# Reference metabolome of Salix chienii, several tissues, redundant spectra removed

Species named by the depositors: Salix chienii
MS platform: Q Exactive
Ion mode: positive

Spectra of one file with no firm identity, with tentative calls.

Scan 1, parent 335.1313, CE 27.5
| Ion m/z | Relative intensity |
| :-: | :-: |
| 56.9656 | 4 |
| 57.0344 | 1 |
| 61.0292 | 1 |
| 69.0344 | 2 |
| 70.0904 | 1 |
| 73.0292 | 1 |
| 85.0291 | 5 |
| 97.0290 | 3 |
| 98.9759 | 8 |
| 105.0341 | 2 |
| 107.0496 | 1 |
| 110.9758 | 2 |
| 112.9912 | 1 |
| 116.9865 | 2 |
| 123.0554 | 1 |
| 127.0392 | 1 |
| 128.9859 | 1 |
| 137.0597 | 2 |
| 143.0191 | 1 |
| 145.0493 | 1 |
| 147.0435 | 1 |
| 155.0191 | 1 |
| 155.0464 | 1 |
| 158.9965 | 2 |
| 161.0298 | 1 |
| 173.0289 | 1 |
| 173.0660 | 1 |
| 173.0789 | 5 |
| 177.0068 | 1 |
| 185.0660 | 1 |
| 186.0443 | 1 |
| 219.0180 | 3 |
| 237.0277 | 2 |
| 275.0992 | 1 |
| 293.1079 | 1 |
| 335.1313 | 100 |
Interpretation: Losses from the precursor: C6H10O5 to 173.0789. Small ions: 127.0392 C6H7O3+, 123.0554 C6H7N2O+, 107.0496 C7H7O+, 97.0290 C5H5O2+, 85.0291 C4H5O2+, 73.0292 C3H5O2+, 69.0344 C4H5O+, 61.0292 C2H5O2+, 57.0344 C3H5O+.

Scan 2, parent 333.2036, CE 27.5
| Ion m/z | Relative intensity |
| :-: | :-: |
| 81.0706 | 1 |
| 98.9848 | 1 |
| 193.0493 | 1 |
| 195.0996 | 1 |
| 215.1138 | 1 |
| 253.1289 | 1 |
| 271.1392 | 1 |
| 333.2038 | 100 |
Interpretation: Ion formula probably C18H30NaO4+.

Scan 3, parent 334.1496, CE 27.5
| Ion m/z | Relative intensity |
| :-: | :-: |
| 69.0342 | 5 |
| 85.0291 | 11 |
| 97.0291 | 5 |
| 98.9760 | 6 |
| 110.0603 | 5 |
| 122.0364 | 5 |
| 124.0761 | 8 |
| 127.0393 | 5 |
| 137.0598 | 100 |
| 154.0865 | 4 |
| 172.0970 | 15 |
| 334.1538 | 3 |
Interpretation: Likely 2-Hydroxy-4-(2-hydroxyethyl)phenyl-beta-D-glucopyranoside, OCCc1ccc(OC2OC(CO)C(O)C(O)C2O)c(O)c1 or a close isomer (C14H20O8, [M+NH4]+). Class: Organooxygen compounds. Estimated probability 0.71.
Possible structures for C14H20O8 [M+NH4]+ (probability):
2-Hydroxy-4-(2-hydroxyethyl)phenyl-beta-D-glucopyranoside, OCCc1ccc(OC2OC(CO)C(O)C(O)C2O)c(O)c1, p=0.10
Hydroxytyrosol 1-O-glucoside, OCC1OC(OCCc2ccc(O)c(O)c2)C(O)C(O)C1O, p=0.08
Cimidahurinine, OCCc1ccc(O)c(OC2OC(CO)C(O)C(O)C2O)c1, p=0.05
not listed, p=0.77
Fragment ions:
m/z 69.0342 C4H5O+
m/z 85.0291 C4H5O2+
m/z 97.0291 C5H5O2+
m/z 127.0393 C6H7O3+
m/z 137.0598 C8H9O2+ (loss of C6H15NO6)
m/z 154.0865 C8H12NO2+ (loss of C6H12O6)
m/z 172.0970 C8H14NO3+ (loss of C6H10O5)
m/z 334.1538 precursor

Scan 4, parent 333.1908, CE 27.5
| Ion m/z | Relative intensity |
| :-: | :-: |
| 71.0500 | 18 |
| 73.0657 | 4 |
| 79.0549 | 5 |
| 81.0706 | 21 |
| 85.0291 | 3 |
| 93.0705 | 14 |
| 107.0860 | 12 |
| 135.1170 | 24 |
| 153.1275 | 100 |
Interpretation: Likely formula C16H28O7 ([M+H]+, ion C16H29O7+). Estimated probability 0.86.
Fragment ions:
m/z 71.0500 C4H7O+
m/z 79.0549 C6H7+
m/z 81.0706 C6H9+
m/z 93.0705 C7H9+
m/z 107.0860 C8H11+
m/z 135.1170 C10H15+ (loss of C6H14O7)
m/z 153.1275 C10H17O+ (loss of C6H12O6)

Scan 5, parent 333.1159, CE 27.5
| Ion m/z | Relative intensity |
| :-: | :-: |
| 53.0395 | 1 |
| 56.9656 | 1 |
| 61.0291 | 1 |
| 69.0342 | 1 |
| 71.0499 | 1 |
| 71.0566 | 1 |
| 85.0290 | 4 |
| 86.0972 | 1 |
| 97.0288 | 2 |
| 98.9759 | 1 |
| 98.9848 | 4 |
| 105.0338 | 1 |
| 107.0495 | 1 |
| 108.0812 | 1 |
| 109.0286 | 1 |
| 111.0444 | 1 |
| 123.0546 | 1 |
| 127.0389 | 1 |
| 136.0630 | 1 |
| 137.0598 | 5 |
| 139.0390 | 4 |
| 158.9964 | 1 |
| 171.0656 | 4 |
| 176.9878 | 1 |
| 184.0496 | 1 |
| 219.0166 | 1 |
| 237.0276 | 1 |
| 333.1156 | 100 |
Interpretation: Small ions: 111.0444 C6H7O2+, 109.0286 C6H5O2+, 108.0812 C7H10N+, 107.0495 C7H7O+, 97.0288 C5H5O2+, 86.0972 C5H12N+, 85.0290 C4H5O2+, 71.0499 C4H7O+, 69.0342 C4H5O+, 61.0291 C2H5O2+.

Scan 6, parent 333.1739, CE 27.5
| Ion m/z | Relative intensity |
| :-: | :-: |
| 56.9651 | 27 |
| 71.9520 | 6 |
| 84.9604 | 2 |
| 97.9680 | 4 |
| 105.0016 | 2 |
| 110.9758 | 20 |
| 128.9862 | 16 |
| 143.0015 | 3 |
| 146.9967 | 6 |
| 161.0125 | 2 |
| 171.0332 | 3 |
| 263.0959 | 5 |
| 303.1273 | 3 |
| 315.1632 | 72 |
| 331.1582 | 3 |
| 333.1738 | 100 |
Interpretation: Reads as calcium adduct ion (CaC18H29O3+). Estimated probability 0.52.

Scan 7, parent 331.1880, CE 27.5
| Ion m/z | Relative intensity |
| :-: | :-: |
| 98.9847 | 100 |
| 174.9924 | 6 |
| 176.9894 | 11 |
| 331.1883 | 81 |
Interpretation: Ion formula probably C18H28NaO4+. Estimated probability 0.78.

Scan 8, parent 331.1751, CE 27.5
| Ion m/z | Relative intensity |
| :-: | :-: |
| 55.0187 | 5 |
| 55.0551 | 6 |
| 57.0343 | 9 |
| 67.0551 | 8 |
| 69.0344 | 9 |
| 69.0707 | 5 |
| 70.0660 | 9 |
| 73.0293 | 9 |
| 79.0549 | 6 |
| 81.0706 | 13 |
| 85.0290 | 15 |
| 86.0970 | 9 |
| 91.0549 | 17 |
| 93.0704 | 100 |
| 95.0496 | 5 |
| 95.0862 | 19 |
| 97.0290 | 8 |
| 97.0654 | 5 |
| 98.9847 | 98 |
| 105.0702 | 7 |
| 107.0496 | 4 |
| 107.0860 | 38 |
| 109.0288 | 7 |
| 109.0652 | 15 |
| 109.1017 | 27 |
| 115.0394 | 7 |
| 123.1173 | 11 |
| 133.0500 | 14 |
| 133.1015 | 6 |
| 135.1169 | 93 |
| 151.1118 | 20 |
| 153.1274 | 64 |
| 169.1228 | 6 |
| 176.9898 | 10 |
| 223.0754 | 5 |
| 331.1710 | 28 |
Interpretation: Ion formula probably C16H27O7+. Estimated probability 0.80.
Fragment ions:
m/z 55.0187 C3H3O+
m/z 55.0551 C4H7+
m/z 57.0343 C3H5O+
m/z 67.0551 C5H7+
m/z 69.0344 C4H5O+
m/z 69.0707 C5H9+
m/z 73.0293 C3H5O2+
m/z 79.0549 C6H7+
m/z 81.0706 C6H9+
m/z 85.0290 C4H5O2+
m/z 91.0549 C7H7+
m/z 93.0704 C7H9+
m/z 95.0496 C6H7O+
m/z 95.0862 C7H11+
m/z 97.0290 C5H5O2+
m/z 97.0654 C6H9O+
m/z 105.0702 C8H9+
m/z 107.0496 C7H7O+
m/z 107.0860 C8H11+
m/z 109.0288 C6H5O2+
m/z 109.0652 C7H9O+
m/z 109.1017 C8H13+
m/z 115.0394 C5H7O3+
m/z 123.1173 C9H15+
m/z 133.0500 C5H9O4+ (loss of C11H18O3)
m/z 133.1015 C10H13+ (loss of C6H14O7)
m/z 135.1169 C10H15+ (loss of C6H12O7)
m/z 151.1118 C10H15O+ (loss of C6H12O6)
m/z 153.1274 C10H17O+ (loss of C6H10O6)
m/z 169.1228 C10H17O2+ (loss of C6H10O5)

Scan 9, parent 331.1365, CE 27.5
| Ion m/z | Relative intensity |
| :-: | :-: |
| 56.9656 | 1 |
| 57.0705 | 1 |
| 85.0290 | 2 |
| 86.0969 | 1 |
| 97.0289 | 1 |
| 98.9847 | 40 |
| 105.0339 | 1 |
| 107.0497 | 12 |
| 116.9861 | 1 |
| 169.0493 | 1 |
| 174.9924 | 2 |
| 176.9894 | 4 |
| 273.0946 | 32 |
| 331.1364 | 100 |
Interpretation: Small ions: 107.0497 C7H7O+, 85.0290 C4H5O2+. Candidate ion formulas, none certain: C13H24NaO8+ 0.32.

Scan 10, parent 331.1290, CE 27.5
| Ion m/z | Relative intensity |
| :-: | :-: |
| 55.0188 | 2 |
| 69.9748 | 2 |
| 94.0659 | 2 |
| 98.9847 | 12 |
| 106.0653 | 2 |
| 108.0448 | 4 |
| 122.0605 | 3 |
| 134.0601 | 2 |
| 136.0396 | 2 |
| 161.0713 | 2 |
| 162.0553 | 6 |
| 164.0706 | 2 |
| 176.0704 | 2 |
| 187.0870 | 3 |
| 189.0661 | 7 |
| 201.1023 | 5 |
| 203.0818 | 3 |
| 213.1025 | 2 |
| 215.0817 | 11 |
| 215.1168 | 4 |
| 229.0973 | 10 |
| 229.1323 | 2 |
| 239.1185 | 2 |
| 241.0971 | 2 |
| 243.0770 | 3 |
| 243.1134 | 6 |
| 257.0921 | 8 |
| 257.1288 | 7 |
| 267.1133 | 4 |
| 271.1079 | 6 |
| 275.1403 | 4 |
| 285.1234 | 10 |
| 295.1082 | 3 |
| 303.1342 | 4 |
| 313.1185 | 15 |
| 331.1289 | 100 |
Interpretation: Ion formula probably C17H19N2O5+. Estimated probability 0.58.
Fragment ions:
m/z 55.0188 C3H3O+
m/z 94.0659 C6H8N+
m/z 106.0653 C7H8N+
m/z 108.0448 C6H6NO+
m/z 122.0605 C7H8NO+
m/z 134.0601 C8H8NO+ (loss of C9H11NO4)
m/z 136.0396 C7H6NO2+ (loss of C10H13NO3)
m/z 161.0713 C9H9N2O+ (loss of C8H10O4)
m/z 162.0553 C9H8NO2+ (loss of C8H11NO3)
m/z 164.0706 C9H10NO2+ (loss of C8H9NO3)
m/z 176.0704 C10H10NO2+ (loss of C7H9NO3)
m/z 187.0870 C11H11N2O+ (loss of C6H8O4)
m/z 189.0661 C10H9N2O2+ (loss of C7H10O3)
m/z 201.1023 C12H13N2O+ (loss of C5H6O4)
m/z 203.0818 C11H11N2O2+ (loss of C6H8O3)
m/z 213.1025 C13H13N2O+ (loss of C4H6O4)
m/z 215.0817 C12H11N2O2+ (loss of C5H8O3)
m/z 229.0973 C13H13N2O2+ (loss of C4H6O3)
m/z 239.1185 C15H15N2O+ (loss of C2H4O4)
m/z 241.0971 C14H13N2O2+ (loss of C3H6O3)
m/z 243.0770 C13H11N2O3+ (loss of C4H8O2)
m/z 243.1134 C14H15N2O2+ (loss of C3H4O3)
m/z 257.0921 C14H13N2O3+ (loss of C3H6O2)
m/z 257.1288 C15H17N2O2+ (loss of C2H2O3)
m/z 267.1133 C16H15N2O2+ (loss of CH2O2 + H2O)
m/z 271.1079 C15H15N2O3+ (loss of C2H4O2)
m/z 275.1403 C15H19N2O3+ (loss of C2O2)
m/z 285.1234 C16H17N2O3+ (loss of CH2O2)
m/z 295.1082 C17H15N2O3+ (loss of 2 H2O)
m/z 303.1342 C16H19N2O4+ (loss of CO)
m/z 313.1185 C17H17N2O4+ (loss of H2O)
m/z 331.1289 precursor

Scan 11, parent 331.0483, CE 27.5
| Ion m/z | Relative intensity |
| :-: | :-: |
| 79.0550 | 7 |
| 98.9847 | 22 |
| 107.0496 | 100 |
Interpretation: Small ions: 107.0496 C7H7O+, 79.0550 C6H7+.

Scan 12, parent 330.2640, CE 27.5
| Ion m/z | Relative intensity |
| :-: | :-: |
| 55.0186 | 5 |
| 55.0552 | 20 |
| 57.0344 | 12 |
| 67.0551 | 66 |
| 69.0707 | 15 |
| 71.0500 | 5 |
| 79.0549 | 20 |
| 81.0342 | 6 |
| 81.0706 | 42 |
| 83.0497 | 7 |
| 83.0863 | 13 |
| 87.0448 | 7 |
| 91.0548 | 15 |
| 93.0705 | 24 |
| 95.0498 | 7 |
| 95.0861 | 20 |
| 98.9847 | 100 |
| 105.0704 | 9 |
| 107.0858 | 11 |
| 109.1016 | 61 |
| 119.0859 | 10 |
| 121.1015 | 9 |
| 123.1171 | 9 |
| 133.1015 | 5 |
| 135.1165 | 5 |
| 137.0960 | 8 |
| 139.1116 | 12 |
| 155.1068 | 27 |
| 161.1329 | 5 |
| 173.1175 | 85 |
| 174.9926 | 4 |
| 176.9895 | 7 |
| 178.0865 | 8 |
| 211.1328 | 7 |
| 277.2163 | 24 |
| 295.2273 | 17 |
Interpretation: Likely formula C18H32O4 ([M+NH4]+, ion C18H36NO4+). Estimated probability 0.93.
Fragment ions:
m/z 55.0186 C3H3O+
m/z 55.0552 C4H7+
m/z 57.0344 C3H5O+
m/z 67.0551 C5H7+
m/z 69.0707 C5H9+
m/z 71.0500 C4H7O+
m/z 79.0549 C6H7+
m/z 81.0342 C5H5O+
m/z 81.0706 C6H9+
m/z 83.0497 C5H7O+
m/z 83.0863 C6H11+
m/z 87.0448 C4H7O2+
m/z 91.0548 C7H7+
m/z 93.0705 C7H9+
m/z 95.0498 C6H7O+
m/z 95.0861 C7H11+
m/z 105.0704 C8H9+
m/z 107.0858 C8H11+
m/z 109.1016 C8H13+
m/z 119.0859 C9H11+
m/z 121.1015 C9H13+
m/z 123.1171 C9H15+
m/z 133.1015 C10H13+ (loss of C8H23NO4)
m/z 135.1165 C10H15+ (loss of C8H21NO4)
m/z 137.0960 C9H13O+ (loss of C9H23NO3)
m/z 139.1116 C9H15O+ (loss of C9H21NO3)
m/z 155.1068 C9H15O2+ (loss of C9H21NO2)
m/z 161.1329 C12H17+ (loss of C6H19NO4)
m/z 173.1175 C9H17O3+ (loss of C9H19NO)
m/z 277.2163 C18H29O2+ (loss of 2 H2O + NH3)
m/z 295.2273 C18H31O3+ (loss of H2O + NH3)

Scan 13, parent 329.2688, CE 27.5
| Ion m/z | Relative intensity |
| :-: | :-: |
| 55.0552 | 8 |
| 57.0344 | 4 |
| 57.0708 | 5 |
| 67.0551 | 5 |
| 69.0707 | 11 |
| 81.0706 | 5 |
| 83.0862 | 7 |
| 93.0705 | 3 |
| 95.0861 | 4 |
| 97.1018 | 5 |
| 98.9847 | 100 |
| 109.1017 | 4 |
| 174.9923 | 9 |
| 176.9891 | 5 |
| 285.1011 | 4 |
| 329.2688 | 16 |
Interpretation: Ion formula probably C19H37O4+. Some main peaks are unassigned, so the spectrum may be mixed.

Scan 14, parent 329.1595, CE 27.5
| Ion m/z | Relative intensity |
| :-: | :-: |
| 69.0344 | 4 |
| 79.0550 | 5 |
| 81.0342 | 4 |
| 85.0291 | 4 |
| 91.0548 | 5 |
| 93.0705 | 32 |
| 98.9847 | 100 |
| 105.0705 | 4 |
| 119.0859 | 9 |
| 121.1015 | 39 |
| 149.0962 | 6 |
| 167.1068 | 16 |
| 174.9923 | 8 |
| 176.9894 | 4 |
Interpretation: Ion formula probably C16H25O7+. Some main peaks are unassigned, so the spectrum may be mixed.

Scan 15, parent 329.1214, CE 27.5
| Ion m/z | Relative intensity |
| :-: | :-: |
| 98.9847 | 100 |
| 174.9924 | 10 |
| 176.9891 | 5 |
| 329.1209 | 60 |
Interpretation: Ion formula probably C13H22NaO8+. Estimated probability 0.68.
